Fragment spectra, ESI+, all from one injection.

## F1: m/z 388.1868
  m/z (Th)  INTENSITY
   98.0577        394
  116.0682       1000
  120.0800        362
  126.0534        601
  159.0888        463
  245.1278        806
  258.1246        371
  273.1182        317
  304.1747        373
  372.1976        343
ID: Likely formula C20H25N3O5 ([M+H]+, ion C20H26N3O5+). Retention 3.2 min.
Fragment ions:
  m/z 120.0800 C8H10N+
  m/z 126.0534 C6H8NO2+
  m/z 245.1278 C14H17N2O2+ (C6H9NO3 lost)
  m/z 258.1246 C16H18O3+•

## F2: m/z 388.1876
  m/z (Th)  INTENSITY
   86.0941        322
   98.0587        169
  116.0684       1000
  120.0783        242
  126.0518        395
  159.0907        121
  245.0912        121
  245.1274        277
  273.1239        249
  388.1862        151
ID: Ion formula C20H26N3O5+; adduct and structure open. A better scan would help confirm this. Retention 3.3 min.

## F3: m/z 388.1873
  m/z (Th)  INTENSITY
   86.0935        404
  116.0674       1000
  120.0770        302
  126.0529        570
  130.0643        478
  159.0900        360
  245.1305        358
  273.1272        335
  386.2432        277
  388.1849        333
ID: Ion formula C20H26N3O5+; adduct and structure open. A better scan would help confirm this. Retention 3.3 min.

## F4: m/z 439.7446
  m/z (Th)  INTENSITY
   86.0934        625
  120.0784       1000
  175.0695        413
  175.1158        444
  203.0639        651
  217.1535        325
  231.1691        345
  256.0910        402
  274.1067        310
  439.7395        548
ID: No confident formula. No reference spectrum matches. Retention 3.3 min.

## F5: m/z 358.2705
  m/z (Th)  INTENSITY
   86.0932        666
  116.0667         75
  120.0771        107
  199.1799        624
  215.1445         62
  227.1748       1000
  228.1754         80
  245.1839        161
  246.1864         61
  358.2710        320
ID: Likely formula C18H35N3O4 ([M+H]+, ion C18H36N3O4+). A better scan would help confirm this. Retention 3.3 min.
Fragment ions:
  m/z 120.0771 C3H10N3O2+
  m/z 199.1799 C11H23N2O+ (C7H13NO3 lost)
  m/z 227.1748 C12H23N2O2+ (C6H13NO2 lost)
  m/z 245.1839 C12H25N2O3+ (C6H11NO lost)
  m/z 358.2710 C18H36N3O4+ (precursor)

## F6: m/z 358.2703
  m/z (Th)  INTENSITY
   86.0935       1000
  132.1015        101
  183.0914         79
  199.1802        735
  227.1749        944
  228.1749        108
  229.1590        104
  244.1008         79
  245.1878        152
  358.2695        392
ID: Ion formula C18H36N3O4+; adduct and structure open. Retention 3.3 min.
Fragment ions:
  m/z 132.1015 C6H14NO2+
  m/z 183.0914 C12H11N2+ (C6H25NO4 lost)
  m/z 199.1802 C11H23N2O+ (C7H13NO3 lost)
  m/z 227.1749 C12H23N2O2+ (C6H13NO2 lost)
  m/z 228.1749 C16H22N+ (C2H14N2O4 lost)
  m/z 229.1590 C16H21O+ (C2H15N3O3 lost)
  m/z 358.2695 C18H36N3O4+ (precursor)

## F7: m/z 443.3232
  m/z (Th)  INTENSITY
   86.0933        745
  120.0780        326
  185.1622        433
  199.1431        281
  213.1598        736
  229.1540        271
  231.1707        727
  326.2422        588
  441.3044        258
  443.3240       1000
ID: Likely formula C22H42N4O5 ([M+H]+, ion C22H43N4O5+). Retention 3.3 min.
Fragment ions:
  m/z 199.1431 C10H19N2O2+
  m/z 213.1598 C11H21N2O2+
  m/z 229.1540 C11H21N2O3+
  m/z 231.1707 C11H23N2O3+
  m/z 326.2422 C17H32N3O3+ (C5H11NO2 lost)
  m/z 443.3240 C22H43N4O5+ (precursor)

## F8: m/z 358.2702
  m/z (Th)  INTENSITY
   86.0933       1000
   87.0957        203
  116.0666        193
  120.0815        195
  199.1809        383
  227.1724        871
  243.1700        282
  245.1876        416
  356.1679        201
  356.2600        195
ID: Ion formula C18H36N3O4+; adduct and structure open. Much of the strong signal is not assigned to this ion. Retention 3.3 min.

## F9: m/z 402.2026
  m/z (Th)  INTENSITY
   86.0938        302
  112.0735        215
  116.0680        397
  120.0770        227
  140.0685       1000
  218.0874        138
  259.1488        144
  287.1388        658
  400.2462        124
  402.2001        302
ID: Best ion formula, uncertain: C21H28N3O5+. A better scan would help confirm this. Retention 3.4 min.

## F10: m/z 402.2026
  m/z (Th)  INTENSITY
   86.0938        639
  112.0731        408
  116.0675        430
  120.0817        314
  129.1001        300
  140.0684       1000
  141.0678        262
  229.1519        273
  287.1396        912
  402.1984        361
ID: Best ion formula, uncertain: C21H28N3O5+. A better scan would help confirm this. Retention 3.4 min.

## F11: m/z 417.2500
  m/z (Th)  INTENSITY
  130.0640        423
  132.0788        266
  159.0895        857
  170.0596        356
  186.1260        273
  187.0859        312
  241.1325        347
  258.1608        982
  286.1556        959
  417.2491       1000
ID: [M+H]+ of C22H32N4O4; a weak lead is CCC(C)C(NC(=O)C(NC(=O)C(N)Cc1c[nH]c2ccccc12)C(C)C)C(=O)O or something close to it. Retention 3.5 min.
Candidates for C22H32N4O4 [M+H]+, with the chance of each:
  CC(C)CC(NC(=O)C(NC(=O)C(N)Cc1c[nH]c2ccccc12)C(C)C)C(=O)O (0.14)
  CCC(C)C(NC(=O)C(NC(=O)C(N)Cc1c[nH]c2ccccc12)C(C)C)C(=O)O (0.10)
  not listed (0.76)
Fragment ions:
  m/z 130.0640 C9H8N+
  m/z 170.0596 C11H8NO+
  m/z 186.1260 C13H16N+
  m/z 187.0859 C11H11N2O+
  m/z 241.1325 C15H17N2O+ (C7H16N2O3 lost)
  m/z 258.1608 C17H22O2+•
  m/z 286.1556 C18H22O3+•
  m/z 417.2491 C22H33N4O4+ (precursor)

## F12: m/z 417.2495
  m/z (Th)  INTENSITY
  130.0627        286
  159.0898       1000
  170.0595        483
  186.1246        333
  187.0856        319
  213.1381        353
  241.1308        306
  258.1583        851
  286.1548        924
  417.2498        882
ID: Ion formula C22H33N4O4+; adduct and structure open. Retention 3.5 min.
Fragment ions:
  m/z 170.0595 C11H8NO+
  m/z 187.0856 C11H11N2O+
  m/z 213.1381 C14H17N2+
  m/z 241.1308 C12H19NO4+•
  m/z 258.1583 C15H20N3O+ (C7H13NO3 lost)
  m/z 286.1548 C16H20N3O2+ (C6H13NO2 lost)
  m/z 417.2498 C22H33N4O4+ (precursor)

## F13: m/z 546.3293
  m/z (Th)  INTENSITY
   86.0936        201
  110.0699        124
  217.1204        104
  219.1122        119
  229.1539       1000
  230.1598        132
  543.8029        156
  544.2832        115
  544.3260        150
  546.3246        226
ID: Best ion formula, uncertain: C28H44N5O6+. Retention 3.5 min.
Fragment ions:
  m/z 110.0699 C5H8N3+
  m/z 217.1204 C14H17O2+
  m/z 219.1122 C12H15N2O2+
  m/z 229.1539 C11H21N2O3+
  m/z 546.3246 C28H44N5O6+ (precursor)

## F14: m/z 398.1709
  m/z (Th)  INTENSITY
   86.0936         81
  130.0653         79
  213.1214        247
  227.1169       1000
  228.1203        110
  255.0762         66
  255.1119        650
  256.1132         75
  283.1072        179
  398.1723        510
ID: Likely formula C21H23N3O5 ([M+H]+, ion C21H24N3O5+). Retention 3.5 min.
Candidates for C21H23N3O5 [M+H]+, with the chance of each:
  O=C(Cc1c[nH]c2ccccc12)C(=O)N1CCCC1C(=O)N1CCCC1C(=O)O (in silico) (0.21)
  not listed (0.79)
Fragment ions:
  m/z 130.0653 C9H8N+
  m/z 213.1214 C10H17N2O3+ (C11H7NO2 lost)
  m/z 227.1169 C14H15N2O+ (C7H9NO4 lost)
  m/z 255.0762 C14H11N2O3+ (C7H13NO2 lost)
  m/z 255.1119 C15H15N2O2+ (C6H9NO3 lost)
  m/z 283.1072 C16H15N2O3+ (C5H9NO2 lost)
  m/z 398.1723 C21H24N3O5+ (precursor)

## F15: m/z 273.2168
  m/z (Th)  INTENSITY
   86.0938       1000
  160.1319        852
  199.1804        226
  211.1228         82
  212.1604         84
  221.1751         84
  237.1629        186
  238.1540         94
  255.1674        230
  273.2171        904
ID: Likely formula C14H28N2O3 ([M+H]+, ion C14H29N2O3+). Retention 3.6 min.

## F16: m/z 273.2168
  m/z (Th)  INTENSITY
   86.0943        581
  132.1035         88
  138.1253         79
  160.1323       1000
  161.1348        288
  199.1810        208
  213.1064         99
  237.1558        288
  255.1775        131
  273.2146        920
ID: Ion formula C14H29N2O3+; adduct and structure open. A better scan would help confirm this. Retention 3.6 min.

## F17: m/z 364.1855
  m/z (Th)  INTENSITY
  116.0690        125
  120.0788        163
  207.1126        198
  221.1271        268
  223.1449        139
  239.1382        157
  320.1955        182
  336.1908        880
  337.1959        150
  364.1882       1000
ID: Losses from the precursor: CO to 336.1908, CO2 to 320.1955. Formula candidates: C18H26N3O5+ (score 0.14, explains 64%). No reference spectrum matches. Retention 3.6 min.

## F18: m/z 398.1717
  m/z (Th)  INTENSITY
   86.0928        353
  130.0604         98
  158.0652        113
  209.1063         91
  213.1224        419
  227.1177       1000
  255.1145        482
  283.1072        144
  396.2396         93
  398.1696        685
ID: Likely formula C21H23N3O5 ([M+H]+, ion C21H24N3O5+). A better scan would help confirm this. Retention 3.6 min.
Fragment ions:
  m/z 130.0604 C4H8N3O2+
  m/z 209.1063 C14H13N2+ (C7H11NO5 lost)
  m/z 213.1224 C10H17N2O3+ (C11H7NO2 lost)
  m/z 227.1177 C14H15N2O+ (C7H9NO4 lost)
  m/z 255.1145 C20H15+ (CH9N3O5 lost)
  m/z 283.1072 C16H15N2O3+ (C5H9NO2 lost)
  m/z 398.1696 C21H24N3O5+ (precursor)

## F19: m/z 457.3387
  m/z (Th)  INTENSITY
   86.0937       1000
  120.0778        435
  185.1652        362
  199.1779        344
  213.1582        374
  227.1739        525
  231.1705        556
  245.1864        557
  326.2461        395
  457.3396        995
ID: Likely formula C23H44N4O5 ([M+H]+, ion C23H45N4O5+). Retention 3.6 min.
Fragment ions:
  m/z 185.1652 C10H21N2O+
  m/z 213.1582 C11H21N2O2+
  m/z 227.1739 C12H23N2O2+
  m/z 231.1705 C11H23N2O3+
  m/z 245.1864 C12H25N2O3+
  m/z 326.2461 C22H32NO+ (CH13N3O4 lost)
  m/z 457.3396 C23H45N4O5+ (precursor)

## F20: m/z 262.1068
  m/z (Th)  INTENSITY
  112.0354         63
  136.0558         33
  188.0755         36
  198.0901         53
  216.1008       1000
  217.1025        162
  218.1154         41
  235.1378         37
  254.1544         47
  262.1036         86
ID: Ion formula C14H16NO4+; adduct and structure open. A better scan would help confirm this. Retention 3.6 min.
Fragment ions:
  m/z 198.0901 C13H12NO+ (CH2O2 + H2O lost)
  m/z 216.1008 C13H14NO2+ (CH2O2 lost)
  m/z 218.1154 C13H16NO2+ (CO2 lost)
  m/z 262.1036 C14H16NO4+ (precursor)

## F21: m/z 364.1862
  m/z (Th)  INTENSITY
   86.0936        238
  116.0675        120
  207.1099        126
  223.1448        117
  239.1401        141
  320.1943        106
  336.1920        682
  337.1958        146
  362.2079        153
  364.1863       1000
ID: Ion formula C18H26N3O5+; adduct and structure open. A better scan would help confirm this. Retention 3.6 min.
Fragment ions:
  m/z 239.1401 C15H17N3+•
  m/z 320.1943 C17H26N3O3+ (CO2 lost)
  m/z 336.1920 C17H26N3O4+ (CO lost)
  m/z 364.1863 C18H26N3O5+ (precursor)

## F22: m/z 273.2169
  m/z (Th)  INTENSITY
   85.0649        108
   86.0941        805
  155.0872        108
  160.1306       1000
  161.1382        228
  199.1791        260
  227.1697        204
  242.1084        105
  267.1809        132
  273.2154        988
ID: Best ion formula, uncertain: C14H29N2O3+. A better scan would help confirm this. Much of the strong signal is not assigned to this ion. Retention 3.6 min.

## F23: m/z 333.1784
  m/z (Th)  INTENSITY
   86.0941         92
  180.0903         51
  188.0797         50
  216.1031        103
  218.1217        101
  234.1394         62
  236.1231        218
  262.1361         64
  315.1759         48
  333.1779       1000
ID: Best ion formula, uncertain: C16H26N2NaO4+. A better scan would help confirm this. Retention 3.7 min.

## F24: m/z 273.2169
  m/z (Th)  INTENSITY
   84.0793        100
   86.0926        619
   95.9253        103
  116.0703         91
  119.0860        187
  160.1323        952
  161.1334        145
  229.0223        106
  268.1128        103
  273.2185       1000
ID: By mass alone: 116.0703 C5H10NO2+. No confident formula. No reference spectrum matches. Retention 3.7 min.

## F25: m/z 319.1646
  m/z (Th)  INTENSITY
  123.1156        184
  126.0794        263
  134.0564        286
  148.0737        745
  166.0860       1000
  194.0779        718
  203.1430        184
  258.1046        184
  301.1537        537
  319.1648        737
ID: Likely formula C17H22N2O4 ([M+H]+, ion C17H23N2O4+). Retention 3.7 min.

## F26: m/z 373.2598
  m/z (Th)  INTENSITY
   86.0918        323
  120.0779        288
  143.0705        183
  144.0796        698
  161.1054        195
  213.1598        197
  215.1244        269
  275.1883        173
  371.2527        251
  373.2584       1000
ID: Ion formula C21H33N4O2+; adduct and structure open. A better scan would help confirm this. Retention 3.7 min.

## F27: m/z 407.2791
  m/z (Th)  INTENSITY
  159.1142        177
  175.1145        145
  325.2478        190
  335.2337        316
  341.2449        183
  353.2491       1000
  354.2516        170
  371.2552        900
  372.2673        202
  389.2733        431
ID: Ion formula C24H39O5+; adduct and structure open. Retention 3.8 min.

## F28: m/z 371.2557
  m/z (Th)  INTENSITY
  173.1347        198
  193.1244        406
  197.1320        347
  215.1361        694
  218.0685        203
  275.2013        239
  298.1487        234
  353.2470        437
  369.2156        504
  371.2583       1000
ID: Best ion formula, uncertain: C24H35O3+. A better scan would help confirm this. Much of the strong signal is not assigned to this ion. Retention 3.8 min.

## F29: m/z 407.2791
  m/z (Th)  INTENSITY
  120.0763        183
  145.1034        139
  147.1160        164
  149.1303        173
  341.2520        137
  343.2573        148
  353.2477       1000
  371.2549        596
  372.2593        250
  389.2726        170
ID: Ion formula C24H39O5+; adduct and structure open. Retention 3.8 min.

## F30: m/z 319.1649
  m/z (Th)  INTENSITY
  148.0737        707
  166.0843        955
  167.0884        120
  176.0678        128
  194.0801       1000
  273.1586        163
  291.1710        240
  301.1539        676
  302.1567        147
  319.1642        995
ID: Ion formula C17H23N2O4+; adduct and structure open. A better scan would help confirm this. Retention 3.8 min.

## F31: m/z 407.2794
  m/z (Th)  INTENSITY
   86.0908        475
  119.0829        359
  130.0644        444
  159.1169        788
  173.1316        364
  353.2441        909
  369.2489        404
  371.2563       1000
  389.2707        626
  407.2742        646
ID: Losses from the precursor: 2 H2O to 371.2563. By mass alone: 173.1316 C13H17+, 159.1169 C12H15+, 130.0644 C9H8N+. Often a marker: 130.0644 (indole methylene); isomers are possible. No confident formula. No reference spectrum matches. Retention 3.8 min.

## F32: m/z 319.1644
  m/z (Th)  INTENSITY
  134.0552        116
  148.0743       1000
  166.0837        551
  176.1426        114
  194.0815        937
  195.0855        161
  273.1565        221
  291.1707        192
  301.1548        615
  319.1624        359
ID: Likely formula C17H22N2O4 ([M+H]+, ion C17H23N2O4+). A better scan would help confirm this. Retention 3.8 min.
Candidates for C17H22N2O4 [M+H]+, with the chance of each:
  CCc1c(Cc2[nH]c(C(=O)O)c(C)c2CC)[nH]c(C(=O)O)c1C (0.17)
  not listed (0.83)
Fragment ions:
  m/z 148.0743 C9H10NO+ (C8H13NO3 lost)
  m/z 176.1426 C12H18N+ (C5H5NO4 lost)
  m/z 194.0815 C10H12NO3+ (C7H11NO lost)
  m/z 291.1707 C16H23N2O3+ (CO lost)
  m/z 301.1548 C17H21N2O3+ (H2O lost)
  m/z 319.1624 C17H23N2O4+ (precursor)

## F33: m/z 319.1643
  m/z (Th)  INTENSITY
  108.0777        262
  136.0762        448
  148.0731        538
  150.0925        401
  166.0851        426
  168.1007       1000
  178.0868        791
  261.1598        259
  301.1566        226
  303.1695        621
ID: Likely formula C17H22N2O4 ([M+H]+, ion C17H23N2O4+). Retention 3.8 min.

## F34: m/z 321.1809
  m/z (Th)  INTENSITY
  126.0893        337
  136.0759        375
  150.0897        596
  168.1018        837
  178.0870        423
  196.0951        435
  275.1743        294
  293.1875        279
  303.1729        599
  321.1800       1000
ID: Likely formula C17H24N2O4 ([M+H]+, ion C17H25N2O4+). Retention 3.8 min.
Fragment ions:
  m/z 136.0759 C8H10NO+ (C9H15NO3 lost)
  m/z 150.0897 C9H12NO+ (C8H13NO3 lost)
  m/z 168.1018 C9H14NO2+ (C8H11NO2 lost)
  m/z 196.0951 C10H14NO3+ (C7H11NO lost)
  m/z 275.1743 C16H23N2O2+ (CH2O2 lost)
  m/z 321.1800 C17H25N2O4+ (precursor)

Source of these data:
Organism or sample type: Mus musculus
MS platform: maXis
Extract: ethanol-water (9:1)
Time: 11 months
Health: NASH, HCC, no IgA
Material: feces
Method: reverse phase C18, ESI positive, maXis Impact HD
Strain: C57Bl/6
Antibiotics: none
Treatment: high-fat diet
Genotype: Iga knockout
Dataset: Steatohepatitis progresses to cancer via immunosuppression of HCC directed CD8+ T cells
